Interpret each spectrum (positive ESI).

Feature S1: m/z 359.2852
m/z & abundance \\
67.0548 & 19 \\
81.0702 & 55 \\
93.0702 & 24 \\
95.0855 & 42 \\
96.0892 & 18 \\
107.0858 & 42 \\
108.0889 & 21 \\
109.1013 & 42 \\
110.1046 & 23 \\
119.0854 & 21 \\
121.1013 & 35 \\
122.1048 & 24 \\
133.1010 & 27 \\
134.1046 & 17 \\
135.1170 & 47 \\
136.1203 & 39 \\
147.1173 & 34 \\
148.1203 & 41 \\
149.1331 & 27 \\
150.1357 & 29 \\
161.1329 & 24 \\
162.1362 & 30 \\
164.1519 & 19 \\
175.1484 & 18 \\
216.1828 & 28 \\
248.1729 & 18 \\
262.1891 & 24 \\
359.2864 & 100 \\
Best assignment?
Low-mass fragments fit 149.1331 C11H17+, 147.1173 C11H15+, 135.1170 C10H15+, 133.1010 C10H13+, 121.1013 C9H13+, 119.0854 C9H11+, 109.1013 C8H13+, 107.0858 C8H11+, 95.0855 C7H11+, 93.0702 C7H9+, 81.0702 C6H9+, 67.0548 C5H7+. No confident formula. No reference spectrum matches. Observed at 323 s.

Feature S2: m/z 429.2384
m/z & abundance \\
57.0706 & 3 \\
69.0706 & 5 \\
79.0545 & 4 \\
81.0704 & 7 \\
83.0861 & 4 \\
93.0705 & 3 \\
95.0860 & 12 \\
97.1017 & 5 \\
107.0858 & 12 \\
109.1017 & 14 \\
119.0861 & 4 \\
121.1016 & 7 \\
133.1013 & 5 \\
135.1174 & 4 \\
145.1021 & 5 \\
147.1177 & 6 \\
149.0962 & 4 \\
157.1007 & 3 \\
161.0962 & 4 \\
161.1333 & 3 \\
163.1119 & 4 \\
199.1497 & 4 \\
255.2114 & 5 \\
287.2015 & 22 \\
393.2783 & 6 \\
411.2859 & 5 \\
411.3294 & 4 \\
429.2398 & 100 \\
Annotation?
Low-mass fragments fit 163.1119 C11H15O+, 161.1333 C12H17+, 149.0962 C10H13O+, 135.1174 C10H15+, 133.1013 C10H13+, 121.1016 C9H13+, 119.0861 C9H11+, 109.1017 C8H13+, 107.0858 C8H11+, 97.1017 C7H13+, 95.0860 C7H11+, 93.0705 C7H9+, 83.0861 C6H11+, 81.0704 C6H9+, 79.0545 C6H7+, 69.0706 C5H9+. No confident formula. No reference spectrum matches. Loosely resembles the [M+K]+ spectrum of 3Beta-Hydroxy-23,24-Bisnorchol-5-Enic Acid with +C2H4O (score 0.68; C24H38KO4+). Observed at 325 s.

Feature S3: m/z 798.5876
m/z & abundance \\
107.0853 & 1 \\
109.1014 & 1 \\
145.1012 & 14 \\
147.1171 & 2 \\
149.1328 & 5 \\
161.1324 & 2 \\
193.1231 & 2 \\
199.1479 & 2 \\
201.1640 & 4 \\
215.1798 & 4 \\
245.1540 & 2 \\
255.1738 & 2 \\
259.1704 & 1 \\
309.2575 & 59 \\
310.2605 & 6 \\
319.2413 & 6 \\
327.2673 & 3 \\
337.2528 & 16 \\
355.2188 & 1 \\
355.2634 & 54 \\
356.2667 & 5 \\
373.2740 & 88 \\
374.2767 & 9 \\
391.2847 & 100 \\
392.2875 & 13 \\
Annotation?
Likely 12-Ketolithocholic acid, CC(CCC(=O)O)C1CCC2C3CCC4CC(O)CCC4(C)C3CC(=O)C12C or a close isomer (C24H38O4, [2M+NH4]+). Likely class: Steroids and steroid derivatives. Another ion of the same compound would help confirm this. Observed at 326 s.
Annotated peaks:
- 391.2847 C24H39O4+
- 373.2740 C24H37O3+
- 355.2634 C24H35O2+
- 337.2528 C24H33O+
- 319.2413 C24H31+
- 309.2575 C23H33+
- 215.1798 C16H23+
- 201.1640 C15H21+
- 149.1328 C11H17+
- 145.1012 C11H13+

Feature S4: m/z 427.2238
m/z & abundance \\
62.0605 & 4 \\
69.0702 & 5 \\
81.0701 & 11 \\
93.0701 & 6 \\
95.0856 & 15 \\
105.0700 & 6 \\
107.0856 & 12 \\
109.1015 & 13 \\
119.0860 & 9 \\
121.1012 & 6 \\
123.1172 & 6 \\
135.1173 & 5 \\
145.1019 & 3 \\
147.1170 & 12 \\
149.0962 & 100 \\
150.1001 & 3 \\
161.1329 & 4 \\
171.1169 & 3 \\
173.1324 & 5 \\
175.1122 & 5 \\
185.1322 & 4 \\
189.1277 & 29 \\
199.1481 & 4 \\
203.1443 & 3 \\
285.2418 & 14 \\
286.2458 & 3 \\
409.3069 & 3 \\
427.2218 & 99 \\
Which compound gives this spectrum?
Candidate ion formulas, none certain: C22H36O6P+ (score 0.78, explains 97%). If right, neutral C22H35O6P, [M+H]+. Under C22H36O6P+: main product ions: 285.2418 C17H33O3+, 189.1277 C13H17O+, 175.1122 C12H15O+, 173.1324 C13H17+, 161.1329 C12H17+, 149.0962 C10H13O+, 147.1170 C11H15+, 135.1173 C10H15+, 123.1172 C9H15+, 121.1012 C9H13+, 119.0860 C9H11+, 109.1015 C8H13+, 107.0856 C8H11+, 105.0700 C8H9+, 95.0856 C7H11+, 93.0701 C7H9+, 81.0701 C6H9+, 69.0702 C5H9+. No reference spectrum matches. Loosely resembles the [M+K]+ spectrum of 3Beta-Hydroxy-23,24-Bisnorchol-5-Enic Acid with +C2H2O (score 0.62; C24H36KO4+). Observed at 331 s.

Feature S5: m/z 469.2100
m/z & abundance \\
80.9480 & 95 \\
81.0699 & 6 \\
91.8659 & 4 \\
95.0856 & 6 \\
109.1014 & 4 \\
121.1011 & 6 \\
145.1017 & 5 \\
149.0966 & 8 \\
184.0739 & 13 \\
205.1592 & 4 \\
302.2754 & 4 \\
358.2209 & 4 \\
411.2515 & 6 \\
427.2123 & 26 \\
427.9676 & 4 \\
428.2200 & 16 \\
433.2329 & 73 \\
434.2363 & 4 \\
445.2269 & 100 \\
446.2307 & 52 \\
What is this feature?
Neutral losses: HCl to 433.2329. Low-mass fragments fit 149.0966 C10H13O+, 121.1011 C9H13+, 95.0856 C7H11+, 81.0699 C6H9+. No confident formula. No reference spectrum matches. Observed at 332 s.

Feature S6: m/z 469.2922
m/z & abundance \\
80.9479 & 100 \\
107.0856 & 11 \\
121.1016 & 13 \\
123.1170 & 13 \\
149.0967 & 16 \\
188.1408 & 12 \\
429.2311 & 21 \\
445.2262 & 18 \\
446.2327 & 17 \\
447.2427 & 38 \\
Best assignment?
Low-mass fragments fit 149.0967 C10H13O+, 123.1170 C9H15+, 121.1016 C9H13+, 107.0856 C8H11+. No confident formula. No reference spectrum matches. Observed at 334 s.

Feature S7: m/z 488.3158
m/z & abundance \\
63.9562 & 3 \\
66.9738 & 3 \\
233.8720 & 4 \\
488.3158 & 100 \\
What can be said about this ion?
Ion formula probably C27H47NNaO3S+. Another ion of the same compound would help confirm this. Observed at 335 s.

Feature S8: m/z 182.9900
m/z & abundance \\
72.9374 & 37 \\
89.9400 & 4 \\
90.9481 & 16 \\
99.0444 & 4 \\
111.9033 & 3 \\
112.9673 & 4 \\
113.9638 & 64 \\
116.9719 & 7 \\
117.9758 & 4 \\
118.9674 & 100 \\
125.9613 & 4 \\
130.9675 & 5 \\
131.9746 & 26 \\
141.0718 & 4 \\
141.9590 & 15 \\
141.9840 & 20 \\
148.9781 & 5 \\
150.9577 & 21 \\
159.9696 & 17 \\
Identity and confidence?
Reads as inorganic or metal-containing ion. Observed at 336 s.

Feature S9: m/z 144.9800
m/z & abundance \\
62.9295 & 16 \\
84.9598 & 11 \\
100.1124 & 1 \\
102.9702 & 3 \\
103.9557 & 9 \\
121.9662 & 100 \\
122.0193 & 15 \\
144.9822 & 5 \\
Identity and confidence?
Reads as inorganic or metal-containing ion. Observed at 339 s.

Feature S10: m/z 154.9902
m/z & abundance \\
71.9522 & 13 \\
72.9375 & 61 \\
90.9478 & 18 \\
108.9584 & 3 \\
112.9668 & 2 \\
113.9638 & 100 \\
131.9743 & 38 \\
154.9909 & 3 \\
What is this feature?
Reads as inorganic or metal-containing ion. Observed at 339 s.

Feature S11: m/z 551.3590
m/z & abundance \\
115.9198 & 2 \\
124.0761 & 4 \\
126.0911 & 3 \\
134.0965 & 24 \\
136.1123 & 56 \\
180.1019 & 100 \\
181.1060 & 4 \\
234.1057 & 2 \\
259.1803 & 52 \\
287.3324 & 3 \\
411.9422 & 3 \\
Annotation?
Low-mass fragments fit 136.1123 C9H14N+, 134.0965 C9H12N+. Candidate ion formulas, none certain: C32H47N4O4+ (score 0.16, explains 85%). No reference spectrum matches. Observed at 341 s.

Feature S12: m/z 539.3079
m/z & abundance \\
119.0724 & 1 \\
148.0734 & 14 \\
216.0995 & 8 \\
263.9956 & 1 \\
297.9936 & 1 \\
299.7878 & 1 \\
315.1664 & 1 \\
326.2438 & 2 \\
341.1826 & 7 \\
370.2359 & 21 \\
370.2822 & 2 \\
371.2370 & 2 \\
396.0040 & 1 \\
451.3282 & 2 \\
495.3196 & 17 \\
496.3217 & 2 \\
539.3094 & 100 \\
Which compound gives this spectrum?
Ion C29H44N2NaO6+, likely [M+Na]+ of C29H44N2O6; structure open. Observed at 345 s.
Annotated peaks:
- 539.3094 C29H44N2NaO6+ (precursor)
- 495.3196 C28H44N2NaO4+
- 370.2359 C21H33NNaO3+
- 341.1826 C18H26N2NaO3+
- 216.0995 C11H15NNaO2+
- 148.0734 C7H11NNaO+

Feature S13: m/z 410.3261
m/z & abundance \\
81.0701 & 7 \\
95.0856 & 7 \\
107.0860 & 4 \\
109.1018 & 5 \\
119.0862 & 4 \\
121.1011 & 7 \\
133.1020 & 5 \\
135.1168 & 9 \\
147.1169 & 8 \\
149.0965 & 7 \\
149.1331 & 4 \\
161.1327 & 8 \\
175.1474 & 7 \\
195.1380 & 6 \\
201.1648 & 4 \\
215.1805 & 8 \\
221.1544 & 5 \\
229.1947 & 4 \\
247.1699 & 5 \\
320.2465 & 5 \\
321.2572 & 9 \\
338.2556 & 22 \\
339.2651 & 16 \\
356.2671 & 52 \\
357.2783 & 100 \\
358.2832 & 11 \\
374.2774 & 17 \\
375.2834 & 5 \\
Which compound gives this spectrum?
Likely Deoxycholic acid, CC(CCC(=O)O)C1CCC2C3CCC4CC(O)CCC4(C)C3CC(O)C12C or a close isomer (C24H40O4, [M+NH4]+). Observed at 346 s.

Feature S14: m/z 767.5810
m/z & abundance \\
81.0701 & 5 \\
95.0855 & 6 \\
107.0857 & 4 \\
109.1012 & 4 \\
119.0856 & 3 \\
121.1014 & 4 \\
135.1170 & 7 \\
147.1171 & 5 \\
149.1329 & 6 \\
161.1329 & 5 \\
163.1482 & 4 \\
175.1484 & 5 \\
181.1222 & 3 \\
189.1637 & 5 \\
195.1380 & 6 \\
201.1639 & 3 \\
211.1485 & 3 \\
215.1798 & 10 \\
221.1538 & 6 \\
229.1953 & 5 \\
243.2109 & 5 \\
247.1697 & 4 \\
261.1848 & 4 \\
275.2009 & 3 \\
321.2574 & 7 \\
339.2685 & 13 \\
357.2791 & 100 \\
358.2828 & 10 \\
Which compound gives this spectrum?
Tentatively CC(CCC(=O)OC1CCC2(C)C(CCC3C2CC(O)C2(C)C(C(C)CCC(=O)O)CCC32)C1)C1CCC2C3CCC4CC(O)CCC4(C)C3CC(O)C12C or a related isomer (C48H78O7, [M+H]+). Likely class: Steroids and steroid derivatives. Observed at 346 s.
Annotated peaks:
- 357.2791 C24H37O2+
- 339.2685 C24H35O+
- 321.2574 C24H33+
- 247.1697 C16H23O2+
- 243.2109 C18H27+
- 229.1953 C17H25+
- 221.1538 C14H21O2+
- 215.1798 C16H23+
- 195.1380 C12H19O2+
- 189.1637 C14H21+
- 175.1484 C13H19+
- 161.1329 C12H17+
- 149.1329 C11H17+
- 147.1171 C11H15+
- 135.1170 C10H15+
- 121.1014 C9H13+
- 107.0857 C8H11+
- 95.0855 C7H11+
- 81.0701 C6H9+

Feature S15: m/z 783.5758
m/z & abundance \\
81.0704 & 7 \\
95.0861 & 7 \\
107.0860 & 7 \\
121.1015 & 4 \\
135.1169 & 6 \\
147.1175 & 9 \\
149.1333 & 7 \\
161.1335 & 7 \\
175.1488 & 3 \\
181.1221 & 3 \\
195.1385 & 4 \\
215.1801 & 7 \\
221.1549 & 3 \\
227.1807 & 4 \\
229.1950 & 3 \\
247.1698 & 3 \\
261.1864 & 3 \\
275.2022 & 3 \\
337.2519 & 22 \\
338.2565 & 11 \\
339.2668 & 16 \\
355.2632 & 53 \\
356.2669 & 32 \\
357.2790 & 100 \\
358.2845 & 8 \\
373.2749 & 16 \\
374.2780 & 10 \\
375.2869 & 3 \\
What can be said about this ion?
Tentatively CC(CCC(=O)O)C1CCC2C3C(O)CC4CC(OC(=O)CCC(C)C5CCC6C7C(O)CC8CC(O)CCC8(C)C7CC(O)C56C)CCC4(C)C3CCC12C or a related isomer (C48H78O8, [M+H]+). Observed at 348 s.
Chance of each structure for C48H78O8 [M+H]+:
- 0.38 CC(CCC(=O)O)C1CCC2C3C(O)CC4CC(OC(=O)CCC(C)C5CCC6C7C(O)CC8CC(O)CCC8(C)C7CC(O)C56C)CCC4(C)C3CCC12C
- 0.10 CC(CCC(=O)OC1CCC2(C)C(C1)CC(O)C1C2CC(O)C2(C)C(C(C)CCC(=O)O)CCC12)C1CCC2C3CCC4CC(O)CCC4(C)C3CC(O)C12C
- 0.07 CC(CCC(=O)OC1CCC2(C)C(C1)CC(O)C1C2CC(O)C2(C)C(C(C)CCC(=O)O)CCC12)C1CCC2C3C(O)CC4CC(O)CCC4(C)C3CCC12C
- 0.45 something else
Annotated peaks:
- 373.2749 C24H37O3+
- 357.2790 C24H37O2+
- 355.2632 C24H35O2+
- 337.2519 C24H33O+
- 215.1801 C16H23+
- 161.1335 C12H17+
- 149.1333 C11H17+
- 147.1175 C11H15+
- 135.1169 C10H15+
- 107.0860 C8H11+
- 95.0861 C7H11+
- 81.0704 C6H9+

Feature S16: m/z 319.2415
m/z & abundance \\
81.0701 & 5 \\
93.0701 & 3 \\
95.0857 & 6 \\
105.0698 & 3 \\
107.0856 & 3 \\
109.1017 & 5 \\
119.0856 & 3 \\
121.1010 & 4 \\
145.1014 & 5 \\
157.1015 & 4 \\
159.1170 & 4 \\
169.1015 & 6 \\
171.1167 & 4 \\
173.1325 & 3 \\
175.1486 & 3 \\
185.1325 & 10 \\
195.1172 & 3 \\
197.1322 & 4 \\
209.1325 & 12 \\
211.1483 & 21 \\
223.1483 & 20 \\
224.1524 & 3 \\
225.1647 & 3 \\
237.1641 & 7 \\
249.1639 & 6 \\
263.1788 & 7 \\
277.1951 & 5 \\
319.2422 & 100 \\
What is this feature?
Ion formula probably C24H31+. Observed at 348 s.
Annotated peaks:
- 319.2422 C24H31+ (precursor)
- 277.1951 C21H25+
- 263.1788 C20H23+
- 249.1639 C19H21+
- 237.1641 C18H21+
- 225.1647 C17H21+
- 223.1483 C17H19+
- 211.1483 C16H19+
- 209.1325 C16H17+
- 197.1322 C15H17+
- 195.1172 C15H15+
- 185.1325 C14H17+
- 175.1486 C13H19+
- 173.1325 C13H17+
- 171.1167 C13H15+
- 169.1015 C13H13+
- 159.1170 C12H15+
- 157.1015 C12H13+
- 145.1014 C11H13+
- 121.1010 C9H13+
- 119.0856 C9H11+
- 109.1017 C8H13+
- 107.0856 C8H11+
- 105.0698 C8H9+
- 95.0857 C7H11+
- 93.0701 C7H9+
- 81.0701 C6H9+

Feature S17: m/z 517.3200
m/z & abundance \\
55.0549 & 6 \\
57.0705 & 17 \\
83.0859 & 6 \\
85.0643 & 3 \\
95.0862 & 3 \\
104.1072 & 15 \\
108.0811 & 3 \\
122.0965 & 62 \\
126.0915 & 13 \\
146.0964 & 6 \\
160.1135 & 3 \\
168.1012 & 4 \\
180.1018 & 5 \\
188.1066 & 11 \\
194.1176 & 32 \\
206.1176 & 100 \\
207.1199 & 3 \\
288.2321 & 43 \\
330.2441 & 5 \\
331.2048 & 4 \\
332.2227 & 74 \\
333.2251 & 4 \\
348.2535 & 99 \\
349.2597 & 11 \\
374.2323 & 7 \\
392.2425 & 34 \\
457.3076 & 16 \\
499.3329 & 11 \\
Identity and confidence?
Low-mass fragments fit 146.0964 C10H12N+, 126.0915 C7H12NO+, 122.0965 C8H12N+, 104.1072 C5H14NO+, 83.0859 C6H11+, 57.0705 C4H9+, 55.0549 C4H7+. No confident formula. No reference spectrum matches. Observed at 348 s.

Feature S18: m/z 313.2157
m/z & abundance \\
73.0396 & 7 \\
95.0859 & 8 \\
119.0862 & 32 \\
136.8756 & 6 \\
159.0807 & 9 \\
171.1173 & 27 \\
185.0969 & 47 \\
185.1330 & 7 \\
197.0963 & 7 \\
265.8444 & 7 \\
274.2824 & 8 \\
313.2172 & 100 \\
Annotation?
Ion formula probably C21H29O2+. Observed at 349 s.
Chance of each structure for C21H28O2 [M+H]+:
- 0.12 CC1=CC2(C)C(=CC1=O)C=CC1C2CCC2(C)C1CCC2(C)O
- 0.05 COC1=CC2=CCC3C(=CCC4(C)C(=O)C(C)CC34)C2(C)CC1
- 0.03 COc1ccc2c(c1)C=C(C)C1C2CCC2(C)C(OC)CCC12
- 0.80 something else
Annotated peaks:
- 313.2172 C21H29O2+ (precursor)
- 197.0963 C14H13O+
- 185.1330 C14H17+
- 185.0969 C13H13O+
- 171.1173 C13H15+
- 159.0807 C11H11O+
- 119.0862 C9H11+
- 95.0859 C7H11+

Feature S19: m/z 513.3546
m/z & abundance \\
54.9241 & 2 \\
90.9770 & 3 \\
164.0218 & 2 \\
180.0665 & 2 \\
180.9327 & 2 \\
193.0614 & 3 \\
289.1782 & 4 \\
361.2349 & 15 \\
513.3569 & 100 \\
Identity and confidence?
Ion C30H50NaO5+, likely [M+Na]+ of C30H50O5; structure open. Observed at 350 s.
Annotated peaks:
- 513.3569 C30H50NaO5+ (precursor)
- 361.2349 C20H34NaO4+
- 289.1782 C16H26NaO3+

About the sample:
Species: Rattus norvegicus
Instrument: Q Exactive
Preparation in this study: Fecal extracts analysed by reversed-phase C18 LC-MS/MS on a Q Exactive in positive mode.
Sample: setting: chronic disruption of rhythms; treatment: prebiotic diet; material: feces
Title: ONR Primary - Rat - fecal
Repository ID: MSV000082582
